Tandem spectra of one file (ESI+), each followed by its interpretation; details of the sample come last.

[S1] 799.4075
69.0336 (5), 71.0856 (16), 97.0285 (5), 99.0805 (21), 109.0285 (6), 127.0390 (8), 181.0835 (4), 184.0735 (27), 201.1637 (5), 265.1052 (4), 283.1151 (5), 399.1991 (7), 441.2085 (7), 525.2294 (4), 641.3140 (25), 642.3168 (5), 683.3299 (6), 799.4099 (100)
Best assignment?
Small ions: 127.0390 C6H7O3+, 109.0285 C6H5O2+, 99.0805 C6H11O+, 97.0285 C5H5O2+, 71.0856 C5H11+, 69.0336 C4H5O+. Eluted at 7.3 min.

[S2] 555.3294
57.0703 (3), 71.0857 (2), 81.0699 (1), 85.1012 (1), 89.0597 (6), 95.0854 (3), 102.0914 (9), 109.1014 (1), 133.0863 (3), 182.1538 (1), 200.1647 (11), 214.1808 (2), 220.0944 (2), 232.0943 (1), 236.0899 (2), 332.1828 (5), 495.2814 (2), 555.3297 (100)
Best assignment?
Ion formula probably C31H48NaO7+. A better scan would help confirm this. Eluted at 7.3 min.
Peak formulas, by exact mass: 555.3297: precursor; 109.1014: C8H13+; 95.0854: C7H11+; 85.1012: C6H13+; 81.0699: C6H9+; 71.0857: C5H11+; 57.0703: C4H9+
Structure candidates for C31H48O7 [M+Na]+, most likely first: CC(=O)OC1CC2(C)C(CC(O)C3C4(C)CCC(O)C(C)C4CCC32C)C1=C1CCC(C(C)(C)O)OC1=O, p=0.07; Simplifusidic acid G, CC(=O)OC1CC2(C)C(CC(O)C3C4(C)CCC(O)C(C)C4CCC32C)C1=C(CCC=C(C)CO)C(=O)O, p=0.05; something else, p=0.88

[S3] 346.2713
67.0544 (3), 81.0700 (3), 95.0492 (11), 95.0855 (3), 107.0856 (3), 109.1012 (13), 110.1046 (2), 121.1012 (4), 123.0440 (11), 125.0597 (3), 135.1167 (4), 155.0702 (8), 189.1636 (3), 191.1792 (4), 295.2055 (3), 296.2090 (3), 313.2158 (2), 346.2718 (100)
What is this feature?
Ion formula probably C20H37NNaO2+. Another ion of the same compound would help confirm this. Eluted at 7.1 min.
Peak formulas, by exact mass: 346.2718: precursor; 191.1792: C14H23+; 189.1636: C14H21+; 135.1167: C10H15+; 125.0597: C7H9O2+; 123.0440: C7H7O2+; 121.1012: C9H13+; 109.1012: C8H13+; 107.0856: C8H11+; 95.0855: C7H11+; 95.0492: C6H7O+; 81.0700: C6H9+; 67.0544: C5H7+

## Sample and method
Source: Alternaria
MS platform: Q Exactive
Sample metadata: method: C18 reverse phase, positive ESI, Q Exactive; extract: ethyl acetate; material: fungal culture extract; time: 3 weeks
Data set: Chemical and Genetic Fungal Diversity
